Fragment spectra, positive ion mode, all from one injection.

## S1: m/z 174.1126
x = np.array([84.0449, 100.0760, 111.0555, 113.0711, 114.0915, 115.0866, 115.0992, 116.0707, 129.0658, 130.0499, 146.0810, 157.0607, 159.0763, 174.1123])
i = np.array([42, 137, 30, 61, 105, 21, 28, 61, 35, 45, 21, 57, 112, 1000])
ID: Likely formula C8H15NO3 ([M+H]+, ion C8H16NO3+). A better scan would help confirm this. Estimated probability 0.85. It comes off at 0.4 min.
Fragment ions: 84.0449 C4H6NO+ (loss of C4H10O2) | 100.0760 C5H10NO+ (loss of C3H6O2) | 114.0915 C6H12NO+ (loss of C2H4O2) | 116.0707 C5H10NO2+ (loss of C3H6O) | 130.0499 C5H8NO3+ (loss of C3H8) | 146.0810 C6H12NO3+ (loss of C2H4) | 174.1123 C8H16NO3+ precursor

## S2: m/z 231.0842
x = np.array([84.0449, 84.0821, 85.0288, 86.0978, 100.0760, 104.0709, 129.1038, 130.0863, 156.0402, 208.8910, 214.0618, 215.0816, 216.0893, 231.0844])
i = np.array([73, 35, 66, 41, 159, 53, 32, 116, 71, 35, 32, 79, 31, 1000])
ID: Tentative composition C9H12N4NaO2+. This ion alone may not settle the call. It comes off at 0.5 min.

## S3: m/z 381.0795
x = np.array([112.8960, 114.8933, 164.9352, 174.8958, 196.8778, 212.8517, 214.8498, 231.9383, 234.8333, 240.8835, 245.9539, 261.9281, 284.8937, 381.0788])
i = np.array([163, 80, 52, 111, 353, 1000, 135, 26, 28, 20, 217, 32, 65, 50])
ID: Reads as inorganic or metal-containing ion. Estimated probability 0.80. It comes off at 0.3 min.

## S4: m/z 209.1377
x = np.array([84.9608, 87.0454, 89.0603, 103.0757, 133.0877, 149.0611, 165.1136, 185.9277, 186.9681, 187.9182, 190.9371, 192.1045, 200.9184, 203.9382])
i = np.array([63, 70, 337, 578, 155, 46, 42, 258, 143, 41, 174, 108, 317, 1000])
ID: The ion is C9H21O5+. Much of the strong signal is not assigned to this ion. It comes off at 0.3 min.

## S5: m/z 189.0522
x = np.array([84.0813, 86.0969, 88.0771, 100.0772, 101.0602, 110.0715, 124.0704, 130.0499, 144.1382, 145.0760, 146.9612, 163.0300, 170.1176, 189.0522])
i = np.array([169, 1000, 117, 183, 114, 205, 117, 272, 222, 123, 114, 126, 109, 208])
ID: Low-mass fragments fit 130.0499 C5H8NO3+, 101.0602 C5H9O2+. Formula: undetermined. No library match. It comes off at 0.5 min.

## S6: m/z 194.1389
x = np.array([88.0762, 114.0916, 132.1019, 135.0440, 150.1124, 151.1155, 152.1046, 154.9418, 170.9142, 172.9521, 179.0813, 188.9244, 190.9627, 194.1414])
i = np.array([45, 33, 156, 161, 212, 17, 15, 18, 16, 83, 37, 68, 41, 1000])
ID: Low-mass fragments fit 150.1124 C6H16NO3+, 88.0762 C4H10NO+. Formula: undetermined. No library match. It comes off at 0.3 min.

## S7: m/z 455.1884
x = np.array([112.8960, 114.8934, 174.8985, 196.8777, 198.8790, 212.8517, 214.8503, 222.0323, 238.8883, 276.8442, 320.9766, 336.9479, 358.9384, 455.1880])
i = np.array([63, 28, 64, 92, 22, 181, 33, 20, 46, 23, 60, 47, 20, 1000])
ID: The ion is C20H32NaO10+. This ion alone may not settle the call. It comes off at 0.3 min.

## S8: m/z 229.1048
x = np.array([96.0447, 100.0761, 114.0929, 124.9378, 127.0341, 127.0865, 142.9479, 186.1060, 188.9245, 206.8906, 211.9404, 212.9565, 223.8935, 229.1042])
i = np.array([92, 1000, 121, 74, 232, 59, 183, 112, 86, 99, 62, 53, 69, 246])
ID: Low-mass fragments fit 100.0761 C5H10NO+, 96.0447 C5H6NO+. Formula: undetermined. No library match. It comes off at 0.3 min.

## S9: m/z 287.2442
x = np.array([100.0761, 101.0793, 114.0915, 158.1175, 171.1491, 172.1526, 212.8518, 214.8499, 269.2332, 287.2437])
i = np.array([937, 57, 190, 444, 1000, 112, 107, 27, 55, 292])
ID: Likely N1,N12-Diacetylspermine, CC(=O)NCCCNCCCCNCCCNC(C)=O (C14H30N4O2, [M+H]+). Estimated probability 0.72. It comes off at 0.4 min.
Candidates for C14H30N4O2 [M+H]+, with the chance of each: 0.72 N1,N12-Diacetylspermine, CC(=O)NCCCNCCCCNCCCNC(C)=O | 0.28 other
Fragment ions: 100.0761 C5H10NO+ (*CCCNC(C)=O) | 114.0915 C6H12NO+ | 158.1175 C8H16NO2+ | 171.1491 C9H19N2O+ (*CCCCNCCCNC(C)=O) | 269.2332 C14H29N4O+ (loss of H2O) | 287.2437 C14H31N4O2+ precursor

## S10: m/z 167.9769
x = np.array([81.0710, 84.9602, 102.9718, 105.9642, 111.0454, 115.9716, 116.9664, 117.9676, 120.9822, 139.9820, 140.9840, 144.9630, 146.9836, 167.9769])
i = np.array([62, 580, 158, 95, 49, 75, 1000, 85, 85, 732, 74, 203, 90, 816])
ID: Reads as inorganic or metal-containing ion. Estimated probability 0.80. It comes off at 0.2 min.

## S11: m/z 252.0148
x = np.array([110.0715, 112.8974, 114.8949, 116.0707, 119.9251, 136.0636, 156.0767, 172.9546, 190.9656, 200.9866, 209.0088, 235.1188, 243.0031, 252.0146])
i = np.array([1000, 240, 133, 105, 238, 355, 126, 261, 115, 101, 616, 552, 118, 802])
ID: Losses from the precursor: HNCO to 209.0088. Formula: undetermined. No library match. It comes off at 0.4 min.

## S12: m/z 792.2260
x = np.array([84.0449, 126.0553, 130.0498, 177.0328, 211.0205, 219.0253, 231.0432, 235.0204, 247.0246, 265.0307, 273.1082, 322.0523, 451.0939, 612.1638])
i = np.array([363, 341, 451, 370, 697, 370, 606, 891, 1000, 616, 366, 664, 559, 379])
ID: Losses from the precursor: C6H12O6 to 612.1638. Low-mass fragments fit 130.0498 C5H8NO3+, 84.0449 C4H6NO+. Formula: undetermined. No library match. It comes off at 0.4 min.

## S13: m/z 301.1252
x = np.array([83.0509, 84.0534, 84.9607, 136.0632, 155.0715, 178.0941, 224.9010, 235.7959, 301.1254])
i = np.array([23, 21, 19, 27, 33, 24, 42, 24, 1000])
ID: Tentative composition C12H22NaO7+. A better scan would help confirm this. It comes off at 0.3 min.

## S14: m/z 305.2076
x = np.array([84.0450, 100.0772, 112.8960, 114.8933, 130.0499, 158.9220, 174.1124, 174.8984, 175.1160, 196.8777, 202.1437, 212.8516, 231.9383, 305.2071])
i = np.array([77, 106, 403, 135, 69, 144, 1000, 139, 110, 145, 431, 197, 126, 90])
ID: Low-mass fragments fit 130.0499 C5H8NO3+, 84.0450 C4H6NO+. Formula: undetermined. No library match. It comes off at 0.3 min.

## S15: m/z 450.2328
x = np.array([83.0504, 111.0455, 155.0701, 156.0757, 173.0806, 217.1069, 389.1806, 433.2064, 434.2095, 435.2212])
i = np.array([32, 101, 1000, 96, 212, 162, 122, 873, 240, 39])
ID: Likely 1,4,7,14,17,20-hexaoxacyclohexacosane-8,13,21,26-tetrone, O=C1CCCCC(=O)OCCOCCOC(=O)CCCCC(=O)OCCOCCO1 (C20H32O10, [M+NH4]+). Class: Carboxylic acids and derivatives. Estimated probability 0.74. It comes off at 0.3 min.
Candidates for C20H32O10 [M+NH4]+, with the chance of each: 0.74 1,4,7,14,17,20-hexaoxacyclohexacosane-8,13,21,26-tetrone, O=C1CCCCC(=O)OCCOCCOC(=O)CCCCC(=O)OCCOCCO1 | 0.26 other
Fragment ions: 173.0806 C8H13O4+ | 217.1069 C10H17O5+ | 389.1806 C18H29O9+ (loss of C2H7NO) | 433.2064 C20H33O10+ (loss of NH3)

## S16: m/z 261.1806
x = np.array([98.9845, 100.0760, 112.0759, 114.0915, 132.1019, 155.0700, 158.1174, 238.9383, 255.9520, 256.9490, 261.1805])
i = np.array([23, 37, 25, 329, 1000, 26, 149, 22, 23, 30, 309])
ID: Tentative composition C12H25N2O4+. Estimated probability 0.85. It comes off at 0.4 min.
Fragment ions: 114.0915 C6H12NO+ | 132.1019 C6H14NO2+ | 158.1174 C8H16NO2+ | 261.1805 C12H25N2O4+ precursor

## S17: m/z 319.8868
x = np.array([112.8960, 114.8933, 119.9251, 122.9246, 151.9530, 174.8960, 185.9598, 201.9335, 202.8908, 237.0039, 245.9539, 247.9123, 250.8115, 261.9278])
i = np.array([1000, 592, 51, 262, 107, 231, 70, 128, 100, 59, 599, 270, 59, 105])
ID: Reads as inorganic or metal-containing ion. Estimated probability 0.80. It comes off at 0.3 min.

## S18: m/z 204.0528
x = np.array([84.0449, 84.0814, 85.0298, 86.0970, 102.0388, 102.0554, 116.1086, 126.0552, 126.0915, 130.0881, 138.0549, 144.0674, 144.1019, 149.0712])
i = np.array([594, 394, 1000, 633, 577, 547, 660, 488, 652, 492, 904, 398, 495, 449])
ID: Low-mass fragments fit 102.0554 C4H8NO2+, 84.0814 C5H10N+, 84.0449 C4H6NO+. Formula: undetermined. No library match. It comes off at 0.5 min.

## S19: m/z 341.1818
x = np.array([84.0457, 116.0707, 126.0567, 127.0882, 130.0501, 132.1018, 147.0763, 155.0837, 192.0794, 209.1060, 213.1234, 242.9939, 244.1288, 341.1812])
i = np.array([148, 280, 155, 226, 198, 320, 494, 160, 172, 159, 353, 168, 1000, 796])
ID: Tentative composition C15H25N4O5+. Estimated probability 0.58. It comes off at 0.4 min.
Candidates for C15H24N4O5 [M+H]+, with the chance of each: 0.31 Pro-Pro-Gln, NC(=O)CCC(NC(=O)C1CCCN1C(=O)C1CCCN1)C(=O)O | 0.08 Pro-Gln-Pro, NC(=O)CCC(NC(=O)C1CCCN1)C(=O)N1CCCC1C(=O)O | 0.61 other
Fragment ions: 116.0707 C5H10NO2+ | 130.0501 C5H8NO3+ | 132.1018 C6H14NO2+ | 147.0763 C5H11N2O3+ | 192.0794 C11H12O3+• | 209.1060 C11H15NO3+• | 213.1234 C10H17N2O3+ | 244.1288 C10H18N3O4+ (loss of C5H7NO) | 341.1812 C15H25N4O5+ precursor

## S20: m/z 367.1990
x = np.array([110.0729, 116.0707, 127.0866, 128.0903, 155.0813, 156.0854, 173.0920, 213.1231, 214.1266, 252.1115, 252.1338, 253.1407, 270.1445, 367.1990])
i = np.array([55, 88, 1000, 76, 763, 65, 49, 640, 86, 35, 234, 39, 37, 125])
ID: [M+H]+ of C17H26N4O5; probably NCC(=O)N1CCCC1C(=O)N1CCCC1C(=O)N1CCCC1C(=O)O or a near isomer. Class: Polypeptides. Estimated probability 0.74. It comes off at 0.4 min.
Candidates for C17H26N4O5 [M+H]+, with the chance of each: 0.74 NCC(=O)N1CCCC1C(=O)N1CCCC1C(=O)N1CCCC1C(=O)O | 0.26 other
Fragment ions: 116.0707 C5H10NO2+ | 127.0866 C6H11N2O+ | 173.0920 C7H13N2O3+ | 213.1231 C10H17N2O3+ | 252.1338 C12H18N3O3+ | 367.1990 C17H27N4O5+ precursor

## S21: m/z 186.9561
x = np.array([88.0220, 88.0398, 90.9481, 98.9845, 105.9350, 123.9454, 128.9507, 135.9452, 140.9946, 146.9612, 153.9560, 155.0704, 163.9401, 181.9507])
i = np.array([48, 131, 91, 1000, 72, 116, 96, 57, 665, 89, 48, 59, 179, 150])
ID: Reads as inorganic or metal-containing ion. Estimated probability 0.80. It comes off at 0.3 min.

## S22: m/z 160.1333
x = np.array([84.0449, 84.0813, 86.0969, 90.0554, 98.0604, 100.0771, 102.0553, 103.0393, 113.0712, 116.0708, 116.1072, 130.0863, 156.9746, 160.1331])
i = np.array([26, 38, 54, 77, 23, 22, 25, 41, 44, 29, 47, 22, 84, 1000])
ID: The ion is C8H18NO2+. Estimated probability 0.99. It comes off at 0.4 min.
Fragment ions: 84.0449 C4H6NO+ (loss of C4H12O) | 84.0813 C5H10N+ (loss of C3H8O2) | 86.0969 C5H12N+ (loss of C3H6O2) | 90.0554 C3H8NO2+ (loss of C5H10) | 98.0604 C5H8NO+ (loss of C3H10O) | 102.0553 C4H8NO2+ (loss of C4H10) | 116.0708 C5H10NO2+ (loss of C3H8) | 116.1072 C6H14NO+ (loss of C2H4O) | 130.0863 C6H12NO2+ (loss of C2H6) | 160.1331 C8H18NO2+ precursor

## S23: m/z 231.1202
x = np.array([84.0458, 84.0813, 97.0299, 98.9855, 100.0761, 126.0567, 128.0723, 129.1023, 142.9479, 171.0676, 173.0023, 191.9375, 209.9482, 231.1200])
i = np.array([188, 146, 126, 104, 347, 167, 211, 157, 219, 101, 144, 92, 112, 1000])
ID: Low-mass fragments fit 100.0761 C5H10NO+, 84.0813 C5H10N+. Formula: undetermined. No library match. It comes off at 0.3 min.

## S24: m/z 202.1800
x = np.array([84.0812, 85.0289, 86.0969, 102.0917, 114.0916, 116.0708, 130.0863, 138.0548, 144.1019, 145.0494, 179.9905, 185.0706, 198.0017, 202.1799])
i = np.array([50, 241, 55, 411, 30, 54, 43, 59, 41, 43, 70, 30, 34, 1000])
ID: Tentatively 4-Hydroxy-1-(2-hydroxyethyl)-2,2,6,6-tetramethylpiperidine, CC1(C)CC(O)CC(C)(C)N1CCO (C11H23NO2, [M+H]+). Estimated probability 0.66. It comes off at 0.4 min.
Candidates for C11H23NO2 [M+H]+, with the chance of each: 0.66 4-Hydroxy-1-(2-hydroxyethyl)-2,2,6,6-tetramethylpiperidine, CC1(C)CC(O)CC(C)(C)N1CCO | 0.34 other
Fragment ions: 84.0812 C5H10N+ | 85.0289 C4H5O2+ | 86.0969 C5H12N+ | 102.0917 C5H12NO+ | 114.0916 C6H12NO+ (loss of C5H12O) | 116.0708 C5H10NO2+ (loss of C6H14) | 130.0863 C6H12NO2+ (loss of C5H12) | 144.1019 C7H14NO2+ (loss of C4H10) | 202.1799 C11H24NO2+ precursor

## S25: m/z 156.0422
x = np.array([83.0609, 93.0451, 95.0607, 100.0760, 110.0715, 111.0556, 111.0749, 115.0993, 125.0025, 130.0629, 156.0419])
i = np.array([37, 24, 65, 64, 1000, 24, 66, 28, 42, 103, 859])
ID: Formula: undetermined. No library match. It comes off at 0.3 min.

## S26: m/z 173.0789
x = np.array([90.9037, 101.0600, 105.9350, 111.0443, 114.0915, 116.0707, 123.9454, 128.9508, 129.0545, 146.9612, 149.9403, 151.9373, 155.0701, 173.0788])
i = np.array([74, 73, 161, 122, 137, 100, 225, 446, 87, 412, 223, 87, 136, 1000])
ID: Reads as inorganic or metal-containing ion. Estimated probability 0.80. It comes off at 0.5 min.

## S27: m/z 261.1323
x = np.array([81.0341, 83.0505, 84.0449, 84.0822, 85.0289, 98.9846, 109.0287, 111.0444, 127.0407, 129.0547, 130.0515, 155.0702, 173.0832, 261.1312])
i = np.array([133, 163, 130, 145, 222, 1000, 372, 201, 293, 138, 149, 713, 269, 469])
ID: Low-mass fragments fit 85.0289 C4H5O2+, 84.0449 C4H6NO+, 81.0341 C5H5O+. Formula: undetermined. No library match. It comes off at 0.3 min.

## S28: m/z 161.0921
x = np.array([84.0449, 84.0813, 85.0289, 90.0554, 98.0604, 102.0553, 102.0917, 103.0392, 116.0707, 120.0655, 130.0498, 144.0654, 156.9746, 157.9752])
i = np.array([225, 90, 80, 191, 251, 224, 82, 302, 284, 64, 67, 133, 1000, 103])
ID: Likely formula C6H12N2O3 ([M+H]+, ion C6H13N2O3+). Estimated probability 0.95. It comes off at 0.4 min.
Fragment ions: 84.0449 C4H6NO+ (loss of C2H7NO2) | 84.0813 C5H10N+ (loss of CH3NO3) | 85.0289 C4H5O2+ (loss of C2H8N2O) | 90.0554 C3H8NO2+ (loss of C3H5NO) | 98.0604 C5H8NO+ (loss of CH5NO2) | 102.0553 C4H8NO2+ (loss of C2H5NO) | 102.0917 C5H12NO+ (loss of CHNO2) | 103.0392 C4H7O3+ (loss of C2H6N2) | 116.0707 C5H10NO2+ (loss of CH3NO) | 120.0655 C4H10NO3+ (loss of C2H3N) | 130.0498 C5H8NO3+ (loss of CH5N) | 144.0654 C6H10NO3+ (loss of NH3)

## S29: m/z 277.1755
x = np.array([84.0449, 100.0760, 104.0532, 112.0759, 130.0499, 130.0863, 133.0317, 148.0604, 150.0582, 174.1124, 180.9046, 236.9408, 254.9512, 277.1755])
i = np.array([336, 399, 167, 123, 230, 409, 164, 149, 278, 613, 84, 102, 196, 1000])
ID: Likely formula C12H24N2O5 ([M+H]+, ion C12H25N2O5+). A better scan would help confirm this. Estimated probability 0.83. It comes off at 0.4 min.
Candidates for C12H24N2O5 [M+H]+, with the chance of each: 0.12 [O-][N+]1(CCOCC[N+]2([O-])CCOCC2)CCOCC1 (in silico) | 0.03 4-[2-(2-morpholin-4-yloxyethoxy)ethoxy]morpholine, C(CON1CCOCC1)OCCON1CCOCC1 | 0.85 other
Fragment ions: 84.0449 C4H6NO+ | 100.0760 C5H10NO+ | 112.0759 C6H10NO+ | 130.0499 C5H8NO3+ | 130.0863 C6H12NO2+ | 148.0604 C5H10NO4+ | 174.1124 C8H16NO3+ | 277.1755 C12H25N2O5+ precursor

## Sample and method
Sample origin: Homo sapiens
Acquired on: Q Exactive
Preparation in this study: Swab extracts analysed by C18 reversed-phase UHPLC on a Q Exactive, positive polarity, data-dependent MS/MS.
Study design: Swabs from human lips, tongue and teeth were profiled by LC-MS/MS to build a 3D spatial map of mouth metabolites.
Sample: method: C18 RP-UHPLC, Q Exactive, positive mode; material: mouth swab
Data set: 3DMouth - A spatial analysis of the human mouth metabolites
